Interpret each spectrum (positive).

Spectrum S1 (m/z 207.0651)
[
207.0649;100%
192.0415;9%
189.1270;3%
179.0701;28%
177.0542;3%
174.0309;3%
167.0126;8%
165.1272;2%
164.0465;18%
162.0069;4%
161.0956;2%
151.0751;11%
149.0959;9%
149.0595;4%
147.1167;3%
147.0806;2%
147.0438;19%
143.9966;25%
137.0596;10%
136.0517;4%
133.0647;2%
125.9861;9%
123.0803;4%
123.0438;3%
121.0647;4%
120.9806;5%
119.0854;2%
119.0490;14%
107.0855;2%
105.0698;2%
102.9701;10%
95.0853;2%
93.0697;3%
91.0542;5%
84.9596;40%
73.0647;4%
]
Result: Tentative composition C11H11O4+. Elutes at 5.2 min.
Annotated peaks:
91.0542 C7H7+
93.0697 C7H9+
105.0698 C8H9+
107.0855 C8H11+ loss of C3O4
119.0490 C8H7O+ loss of C3H4O3
119.0854 C9H11+ loss of C2O4
121.0647 C8H9O+ loss of C3H2O3
123.0438 C7H7O2+ loss of C4H4O2
123.0803 C8H11O+ loss of C3O3
133.0647 C9H9O+ loss of C2H2O3
136.0517 C8H8O2+•
137.0596 C8H9O2+ loss of C3H2O2
147.0438 C9H7O2+ loss of C2H4O2
149.0595 C9H9O2+ loss of C2H2O2
151.0751 C9H11O2+ loss of C2O2
164.0465 C9H8O3+•
177.0542 C10H9O3+ loss of CH2O
179.0701 C10H11O3+ loss of CO
192.0415 C10H8O4+•
207.0649 C11H11O4+ (precursor)

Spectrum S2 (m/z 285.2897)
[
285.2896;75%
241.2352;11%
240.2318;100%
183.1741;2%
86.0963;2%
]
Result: [M+H]+ of C17H36N2O; probably N-[3-(Dimethylamino)propyl]dodecanamide, CCCCCCCCCCCC(=O)NCCCN(C)C or a near isomer. Class: Fatty Acyls. Elutes at 5.2 min.
Annotated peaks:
240.2318 C15H30NO+ loss of C2H7N
285.2896 C17H37N2O+ (precursor)
Possible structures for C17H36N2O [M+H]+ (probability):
N-[3-(Dimethylamino)propyl]dodecanamide, CCCCCCCCCCCC(=O)NCCCN(C)C 90%
something else 10%

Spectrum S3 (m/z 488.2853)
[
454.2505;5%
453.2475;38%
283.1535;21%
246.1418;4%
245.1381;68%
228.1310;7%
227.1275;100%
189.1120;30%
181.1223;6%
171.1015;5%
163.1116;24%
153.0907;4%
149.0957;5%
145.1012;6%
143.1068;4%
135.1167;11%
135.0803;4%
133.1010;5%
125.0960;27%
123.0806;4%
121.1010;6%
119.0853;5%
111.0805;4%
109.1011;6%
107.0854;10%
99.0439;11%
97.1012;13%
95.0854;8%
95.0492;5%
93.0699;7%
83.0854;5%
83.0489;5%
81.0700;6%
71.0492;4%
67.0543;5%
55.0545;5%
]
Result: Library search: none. Ranked ion formulas (unconfirmed): C24H42NO9+ (score 0.85, explains 97%). Top candidate: [M+NH4]+ of C24H38O9. If C24H42NO9+: fragments: 453.2475 C24H37O8+, 283.1535 C15H23O5+, 245.1381 C12H21O5+, 227.1275 C12H19O4+, 189.1120 C9H17O4+, 181.1223 C11H17O2+, 171.1015 C9H15O3+, 163.1116 C11H15O+, 153.0907 C9H13O2+, 149.0957 C10H13O+, 145.1012 C11H13+, 135.1167 C10H15+, 133.1010 C10H13+, 125.0960 C8H13O+, 121.1010 C9H13+, 119.0853 C9H11+, 109.1011 C8H13+, 107.0854 C8H11+, 99.0439 C5H7O2+, 97.1012 C7H13+, 95.0854 C7H11+, 95.0492 C6H7O+, 93.0699 C7H9+, 83.0854 C6H11+, 83.0489 C5H7O+, 81.0700 C6H9+, 71.0492 C4H7O+, 67.0543 C5H7+, 55.0545 C4H7+. Losses from the precursor: H2O + NH3 to 453.2475. Elutes at 5.2 min.

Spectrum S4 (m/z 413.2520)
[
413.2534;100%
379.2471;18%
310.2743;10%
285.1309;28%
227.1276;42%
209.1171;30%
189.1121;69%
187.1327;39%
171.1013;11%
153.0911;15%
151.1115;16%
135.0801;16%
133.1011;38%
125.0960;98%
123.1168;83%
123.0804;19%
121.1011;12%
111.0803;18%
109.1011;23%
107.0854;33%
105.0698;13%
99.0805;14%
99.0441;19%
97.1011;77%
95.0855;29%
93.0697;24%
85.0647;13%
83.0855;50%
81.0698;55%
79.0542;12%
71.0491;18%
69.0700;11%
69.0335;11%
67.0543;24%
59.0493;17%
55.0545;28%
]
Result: Tentative composition C22H37O7+. Elutes at 5.2 min.
Annotated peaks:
55.0545 C4H7+
59.0493 C3H7O+
67.0543 C5H7+
69.0335 C4H5O+
69.0700 C5H9+
71.0491 C4H7O+
79.0542 C6H7+
81.0698 C6H9+
83.0855 C6H11+
85.0647 C5H9O+
93.0697 C7H9+
95.0855 C7H11+
97.1011 C7H13+
99.0441 C5H7O2+
99.0805 C6H11O+
105.0698 C8H9+
107.0854 C8H11+
109.1011 C8H13+
111.0803 C7H11O+
121.1011 C9H13+
123.0804 C8H11O+
123.1168 C9H15+
125.0960 C8H13O+
133.1011 C10H13+
135.0801 C9H11O+
151.1115 C10H15O+
153.0911 C9H13O2+
171.1013 C9H15O3+
187.1327 C10H19O3+
189.1121 C9H17O4+
209.1171 C12H17O3+
227.1276 C12H19O4+
413.2534 C22H37O7+ (precursor)

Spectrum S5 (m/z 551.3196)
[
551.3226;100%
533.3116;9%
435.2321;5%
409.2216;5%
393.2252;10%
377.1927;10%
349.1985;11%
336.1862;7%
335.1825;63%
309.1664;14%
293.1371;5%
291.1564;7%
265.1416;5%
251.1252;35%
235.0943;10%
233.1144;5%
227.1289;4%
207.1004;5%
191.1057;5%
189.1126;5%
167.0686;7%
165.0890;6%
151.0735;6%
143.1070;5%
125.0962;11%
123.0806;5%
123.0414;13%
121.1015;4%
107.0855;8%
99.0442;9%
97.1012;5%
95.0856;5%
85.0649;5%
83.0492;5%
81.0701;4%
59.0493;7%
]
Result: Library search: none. Formula: undetermined. By mass alone: 143.1070 C8H15O2+, 125.0962 C8H13O+, 123.0806 C8H11O+, 121.1015 C9H13+, 107.0855 C8H11+, 99.0442 C5H7O2+, 97.1012 C7H13+, 95.0856 C7H11+, 85.0649 C5H9O+, 83.0492 C5H7O+, 81.0701 C6H9+, 59.0493 C3H7O+. Elutes at 5.2 min.

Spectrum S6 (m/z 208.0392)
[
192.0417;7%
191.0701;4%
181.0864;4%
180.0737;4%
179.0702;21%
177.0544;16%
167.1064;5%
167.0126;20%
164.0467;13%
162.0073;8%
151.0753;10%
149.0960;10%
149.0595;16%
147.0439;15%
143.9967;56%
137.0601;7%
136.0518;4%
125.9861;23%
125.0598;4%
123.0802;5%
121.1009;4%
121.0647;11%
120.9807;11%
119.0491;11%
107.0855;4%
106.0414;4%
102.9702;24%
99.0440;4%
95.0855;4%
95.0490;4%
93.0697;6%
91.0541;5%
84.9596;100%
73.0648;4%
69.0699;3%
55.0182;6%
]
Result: Likely calcium adduct ion: CaC7H10N3O2+. A better scan would help confirm this. Elutes at 5.2 min.

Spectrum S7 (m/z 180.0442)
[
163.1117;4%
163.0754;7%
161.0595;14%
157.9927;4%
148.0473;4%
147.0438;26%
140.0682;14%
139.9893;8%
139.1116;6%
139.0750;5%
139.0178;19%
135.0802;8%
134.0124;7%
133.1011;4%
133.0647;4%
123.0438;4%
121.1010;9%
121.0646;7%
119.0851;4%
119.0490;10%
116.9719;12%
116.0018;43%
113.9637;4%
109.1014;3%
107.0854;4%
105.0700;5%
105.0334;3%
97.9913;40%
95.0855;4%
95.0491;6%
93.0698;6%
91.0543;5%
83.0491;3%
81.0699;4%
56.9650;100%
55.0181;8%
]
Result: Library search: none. Formula: undetermined. By mass alone: 55.0181 C3H3O+. Elutes at 5.2 min.

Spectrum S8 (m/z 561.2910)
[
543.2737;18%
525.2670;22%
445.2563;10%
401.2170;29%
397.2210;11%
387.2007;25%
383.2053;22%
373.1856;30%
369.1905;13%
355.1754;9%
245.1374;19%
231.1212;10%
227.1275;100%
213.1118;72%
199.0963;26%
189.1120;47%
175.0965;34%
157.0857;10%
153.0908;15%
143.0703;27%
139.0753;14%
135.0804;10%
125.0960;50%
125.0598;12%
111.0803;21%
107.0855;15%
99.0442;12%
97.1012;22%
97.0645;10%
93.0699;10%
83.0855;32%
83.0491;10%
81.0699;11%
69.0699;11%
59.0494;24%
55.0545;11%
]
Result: Tentative composition C27H45O12+. Elutes at 5.2 min.
Annotated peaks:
55.0545 C4H7+
59.0494 C3H7O+
69.0699 C5H9+
81.0699 C6H9+
83.0491 C5H7O+
83.0855 C6H11+
93.0699 C7H9+
97.0645 C6H9O+
97.1012 C7H13+
99.0442 C5H7O2+
107.0855 C8H11+
111.0803 C7H11O+
125.0598 C7H9O2+
125.0960 C8H13O+
135.0804 C9H11O+
139.0753 C8H11O2+
143.0703 C7H11O3+
153.0908 C9H13O2+
157.0857 C8H13O3+
175.0965 C8H15O4+
189.1120 C9H17O4+
199.0963 C10H15O4+
213.1118 C11H17O4+
227.1275 C12H19O4+
245.1374 C12H21O5+
355.1754 C18H27O7+
369.1905 C19H29O7+
373.1856 C18H29O8+
383.2053 C20H31O7+
387.2007 C19H31O8+
397.2210 C21H33O7+
401.2170 C20H33O8+

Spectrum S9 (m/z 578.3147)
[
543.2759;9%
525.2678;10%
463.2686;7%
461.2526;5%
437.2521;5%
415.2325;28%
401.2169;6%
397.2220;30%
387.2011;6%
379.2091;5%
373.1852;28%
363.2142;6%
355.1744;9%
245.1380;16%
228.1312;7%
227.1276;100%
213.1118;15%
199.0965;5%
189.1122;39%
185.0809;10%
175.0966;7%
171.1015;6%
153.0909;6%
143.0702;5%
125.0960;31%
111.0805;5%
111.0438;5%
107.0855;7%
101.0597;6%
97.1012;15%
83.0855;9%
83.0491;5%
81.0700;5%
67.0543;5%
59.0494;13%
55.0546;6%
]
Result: Tentative composition C27H48NO12+. Elutes at 5.3 min.
Annotated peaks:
55.0546 C4H7+
59.0494 C3H7O+
67.0543 C5H7+
81.0700 C6H9+
83.0491 C5H7O+
83.0855 C6H11+
97.1012 C7H13+
101.0597 C5H9O2+
107.0855 C8H11+
111.0438 C6H7O2+
111.0805 C7H11O+
125.0960 C8H13O+
143.0702 C7H11O3+
153.0909 C9H13O2+
171.1015 C9H15O3+
175.0966 C8H15O4+
185.0809 C9H13O4+
189.1122 C9H17O4+
199.0965 C10H15O4+
213.1118 C11H17O4+
227.1276 C12H19O4+
245.1380 C12H21O5+
355.1744 C18H27O7+
373.1852 C18H29O8+
387.2011 C19H31O8+
397.2220 C21H33O7+
401.2169 C20H33O8+
415.2325 C21H35O8+
437.2521 C24H37O7+
461.2526 C26H37O7+
463.2686 C26H39O7+
525.2678 C27H41O10+ loss of 2 H2O + NH3

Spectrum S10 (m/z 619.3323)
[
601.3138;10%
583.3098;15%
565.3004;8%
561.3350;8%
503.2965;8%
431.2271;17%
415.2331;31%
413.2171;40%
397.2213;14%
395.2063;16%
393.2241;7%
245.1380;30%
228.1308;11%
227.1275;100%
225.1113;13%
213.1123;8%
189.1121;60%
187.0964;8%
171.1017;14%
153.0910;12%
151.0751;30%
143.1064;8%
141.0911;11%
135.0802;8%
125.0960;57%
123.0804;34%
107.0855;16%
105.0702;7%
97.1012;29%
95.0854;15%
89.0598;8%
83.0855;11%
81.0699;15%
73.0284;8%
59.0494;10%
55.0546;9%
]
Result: Tentative composition C30H51O13+. Elutes at 5.3 min.
Annotated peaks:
55.0546 C4H7+
59.0494 C3H7O+
73.0284 C3H5O2+
81.0699 C6H9+
83.0855 C6H11+
89.0598 C4H9O2+
95.0854 C7H11+
97.1012 C7H13+
105.0702 C8H9+
107.0855 C8H11+
123.0804 C8H11O+
125.0960 C8H13O+
135.0802 C9H11O+
141.0911 C8H13O2+
143.1064 C8H15O2+
151.0751 C9H11O2+
153.0910 C9H13O2+
171.1017 C9H15O3+
187.0964 C9H15O4+
189.1121 C9H17O4+
213.1123 C11H17O4+
225.1113 C12H17O4+
227.1275 C12H19O4+
245.1380 C12H21O5+
395.2063 C21H31O7+
397.2213 C21H33O7+
413.2171 C21H33O8+
415.2331 C21H35O8+
431.2271 C21H35O9+
565.3004 C30H45O10+ loss of 3 H2O
583.3098 C30H47O11+ loss of 2 H2O

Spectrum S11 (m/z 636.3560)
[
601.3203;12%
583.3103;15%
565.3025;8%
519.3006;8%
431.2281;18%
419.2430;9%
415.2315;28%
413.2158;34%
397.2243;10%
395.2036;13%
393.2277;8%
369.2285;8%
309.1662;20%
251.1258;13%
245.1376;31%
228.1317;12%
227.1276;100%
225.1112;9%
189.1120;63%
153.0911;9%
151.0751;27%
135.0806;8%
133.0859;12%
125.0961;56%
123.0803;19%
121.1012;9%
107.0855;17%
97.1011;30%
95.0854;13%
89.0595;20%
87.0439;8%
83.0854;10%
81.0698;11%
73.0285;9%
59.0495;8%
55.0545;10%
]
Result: Ion C30H54NO13+, likely [M+NH4]+ of C30H50O13; structure open. Elutes at 5.3 min.
Annotated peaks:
55.0545 C4H7+
59.0495 C3H7O+
73.0285 C3H5O2+
81.0698 C6H9+
83.0854 C6H11+
87.0439 C4H7O2+
89.0595 C4H9O2+
95.0854 C7H11+
97.1011 C7H13+
107.0855 C8H11+
121.1012 C9H13+
123.0803 C8H11O+
125.0961 C8H13O+
133.0859 C6H13O3+
135.0806 C9H11O+
151.0751 C9H11O2+
153.0911 C9H13O2+
189.1120 C9H17O4+
225.1112 C12H17O4+
227.1276 C12H19O4+
245.1376 C12H21O5+
413.2158 C21H33O8+
415.2315 C21H35O8+
431.2281 C21H35O9+
519.3006 C22H47O13+
583.3103 C30H47O11+ loss of 2 H2O + NH3
601.3203 C30H49O12+ loss of H2O + NH3

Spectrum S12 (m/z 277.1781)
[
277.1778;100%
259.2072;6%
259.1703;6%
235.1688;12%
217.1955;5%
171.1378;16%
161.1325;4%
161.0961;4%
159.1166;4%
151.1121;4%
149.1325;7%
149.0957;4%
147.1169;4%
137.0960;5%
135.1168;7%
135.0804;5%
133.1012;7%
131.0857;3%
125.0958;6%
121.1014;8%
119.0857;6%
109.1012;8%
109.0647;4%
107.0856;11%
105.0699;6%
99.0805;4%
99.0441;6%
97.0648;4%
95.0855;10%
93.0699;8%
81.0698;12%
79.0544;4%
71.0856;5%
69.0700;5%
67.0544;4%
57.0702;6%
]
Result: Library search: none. Formula: undetermined. By mass alone: 171.1378 C10H19O2+, 161.1325 C12H17+, 159.1166 C12H15+, 151.1121 C10H15O+, 149.1325 C11H17+, 149.0957 C10H13O+, 147.1169 C11H15+, 137.0960 C9H13O+, 135.1168 C10H15+, 135.0804 C9H11O+, 133.1012 C10H13+, 131.0857 C10H11+, 125.0958 C8H13O+, 121.1014 C9H13+, 119.0857 C9H11+, 109.1012 C8H13+, 109.0647 C7H9O+, 107.0856 C8H11+, 105.0699 C8H9+, 99.0805 C6H11O+, 99.0441 C5H7O2+, 97.0648 C6H9O+, 95.0855 C7H11+, 93.0699 C7H9+, 81.0698 C6H9+, 79.0544 C6H7+, 71.0856 C5H11+, 69.0700 C5H9+, 67.0544 C5H7+, 57.0702 C4H9+. Elutes at 5.3 min.

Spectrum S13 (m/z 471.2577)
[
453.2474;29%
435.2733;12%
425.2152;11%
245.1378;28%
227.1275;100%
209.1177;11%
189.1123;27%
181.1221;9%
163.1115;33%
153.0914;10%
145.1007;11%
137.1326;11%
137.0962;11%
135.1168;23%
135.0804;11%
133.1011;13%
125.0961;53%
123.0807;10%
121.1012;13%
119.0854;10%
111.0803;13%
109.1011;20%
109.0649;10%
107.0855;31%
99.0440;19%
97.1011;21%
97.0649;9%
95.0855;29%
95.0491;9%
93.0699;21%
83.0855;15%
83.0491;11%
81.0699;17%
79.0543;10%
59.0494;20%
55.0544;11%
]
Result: Ion C24H39O9+, likely [M+H]+ of C24H38O9; structure open. Elutes at 5.3 min.
Annotated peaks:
55.0544 C4H7+
59.0494 C3H7O+
79.0543 C6H7+
81.0699 C6H9+
83.0491 C5H7O+
83.0855 C6H11+
93.0699 C7H9+
95.0491 C6H7O+
95.0855 C7H11+
97.0649 C6H9O+
97.1011 C7H13+
99.0440 C5H7O2+
107.0855 C8H11+
109.0649 C7H9O+
109.1011 C8H13+
111.0803 C7H11O+
119.0854 C9H11+
121.1012 C9H13+
123.0807 C8H11O+
125.0961 C8H13O+
133.1011 C10H13+
135.0804 C9H11O+
135.1168 C10H15+
137.0962 C9H13O+
137.1326 C10H17+
145.1007 C11H13+
153.0914 C9H13O2+
163.1115 C11H15O+
181.1221 C11H17O2+
189.1123 C9H17O4+
209.1177 C12H17O3+
227.1275 C12H19O4+
245.1378 C12H21O5+
425.2152 C22H33O8+ loss of C2H6O
453.2474 C24H37O8+ loss of H2O

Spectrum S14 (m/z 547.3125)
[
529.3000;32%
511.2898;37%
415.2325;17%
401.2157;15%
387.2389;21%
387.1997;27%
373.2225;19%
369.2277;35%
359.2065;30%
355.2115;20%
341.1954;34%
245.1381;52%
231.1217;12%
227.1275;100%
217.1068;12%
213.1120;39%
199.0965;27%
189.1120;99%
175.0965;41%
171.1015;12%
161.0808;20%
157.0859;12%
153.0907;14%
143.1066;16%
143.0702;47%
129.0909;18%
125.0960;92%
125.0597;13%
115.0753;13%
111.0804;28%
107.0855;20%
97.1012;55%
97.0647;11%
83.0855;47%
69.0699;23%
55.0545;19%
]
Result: Tentative composition C27H47O11+. Elutes at 5.3 min.
Annotated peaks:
55.0545 C4H7+
69.0699 C5H9+
83.0855 C6H11+
97.0647 C6H9O+
97.1012 C7H13+
107.0855 C8H11+
111.0804 C7H11O+
115.0753 C6H11O2+
125.0597 C7H9O2+
125.0960 C8H13O+
129.0909 C7H13O2+
143.0702 C7H11O3+
143.1066 C8H15O2+
153.0907 C9H13O2+
157.0859 C8H13O3+
161.0808 C7H13O4+
171.1015 C9H15O3+
175.0965 C8H15O4+
189.1120 C9H17O4+
199.0965 C10H15O4+
213.1120 C11H17O4+
217.1068 C10H17O5+
227.1275 C12H19O4+
231.1217 C11H19O5+
245.1381 C12H21O5+
341.1954 C18H29O6+
355.2115 C19H31O6+
359.2065 C18H31O7+
369.2277 C20H33O6+
373.2225 C19H33O7+
387.1997 C19H31O8+
401.2157 C20H33O8+
415.2325 C21H35O8+
511.2898 C27H43O9+ loss of 2 H2O
529.3000 C27H45O10+ loss of H2O

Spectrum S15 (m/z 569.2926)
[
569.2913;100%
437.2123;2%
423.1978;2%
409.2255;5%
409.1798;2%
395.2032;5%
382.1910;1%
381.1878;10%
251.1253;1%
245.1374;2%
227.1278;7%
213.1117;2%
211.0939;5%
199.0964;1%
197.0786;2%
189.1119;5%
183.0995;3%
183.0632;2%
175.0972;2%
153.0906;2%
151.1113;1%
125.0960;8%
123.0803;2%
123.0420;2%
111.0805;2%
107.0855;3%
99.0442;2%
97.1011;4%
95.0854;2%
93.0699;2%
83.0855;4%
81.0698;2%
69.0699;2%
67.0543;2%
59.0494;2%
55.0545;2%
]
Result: Tentative composition C27H46NaO11+. Elutes at 5.3 min.
Annotated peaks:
55.0545 C4H7+
59.0494 C3H7O+
67.0543 C5H7+
69.0699 C5H9+
81.0698 C6H9+
83.0855 C6H11+
93.0699 C7H9+
95.0854 C7H11+
97.1011 C7H13+
99.0442 C5H7O2+
107.0855 C8H11+
111.0805 C7H11O+
123.0420 C5H8NaO2+
123.0803 C8H11O+
125.0960 C8H13O+
151.1113 C10H15O+
153.0906 C9H13O2+
175.0972 C8H15O4+
183.0632 C7H12NaO4+
183.0995 C8H16NaO3+
189.1119 C9H17O4+
197.0786 C8H14NaO4+
199.0964 C10H15O4+
211.0939 C9H16NaO4+
213.1117 C11H17O4+
227.1278 C12H19O4+
245.1374 C12H21O5+
251.1253 C12H20NaO4+
381.1878 C18H30NaO7+
395.2032 C19H32NaO7+
423.1978 C20H32NaO8+
569.2913 C27H46NaO11+ (precursor)

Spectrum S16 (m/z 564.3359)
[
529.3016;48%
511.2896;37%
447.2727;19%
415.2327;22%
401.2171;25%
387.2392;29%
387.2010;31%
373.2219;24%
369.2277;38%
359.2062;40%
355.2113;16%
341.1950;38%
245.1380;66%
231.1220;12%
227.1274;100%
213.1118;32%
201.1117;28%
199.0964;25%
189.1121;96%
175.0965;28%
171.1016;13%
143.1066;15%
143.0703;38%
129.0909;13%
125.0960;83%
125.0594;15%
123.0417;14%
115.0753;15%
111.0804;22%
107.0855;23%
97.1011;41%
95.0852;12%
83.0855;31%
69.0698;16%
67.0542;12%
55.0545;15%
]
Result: Tentative composition C27H50NO11+. Elutes at 5.3 min.
Annotated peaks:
55.0545 C4H7+
67.0542 C5H7+
69.0698 C5H9+
83.0855 C6H11+
95.0852 C7H11+
97.1011 C7H13+
107.0855 C8H11+
111.0804 C7H11O+
115.0753 C6H11O2+
125.0594 C7H9O2+
125.0960 C8H13O+
129.0909 C7H13O2+
143.0703 C7H11O3+
143.1066 C8H15O2+
171.1016 C9H15O3+
175.0965 C8H15O4+
189.1121 C9H17O4+
199.0964 C10H15O4+
201.1117 C10H17O4+
213.1118 C11H17O4+
227.1274 C12H19O4+
231.1220 C11H19O5+
245.1380 C12H21O5+
341.1950 C18H29O6+
355.2113 C19H31O6+
359.2062 C18H31O7+
369.2277 C20H33O6+
373.2219 C19H33O7+
387.2010 C19H31O8+
401.2171 C20H33O8+
415.2327 C21H35O8+
447.2727 C26H39O6+
511.2896 C27H43O9+ loss of 2 H2O + NH3
529.3016 C27H45O10+ loss of H2O + NH3

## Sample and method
Source given for the study: built environment
MS platform: Q Exactive
Material: metal surface swab
Setting: office building
Method: C18 positive ESI Q Exactive Plus
Surface location: WomensRestroom_DoorHandle
Extract: 50% ethanol
Title: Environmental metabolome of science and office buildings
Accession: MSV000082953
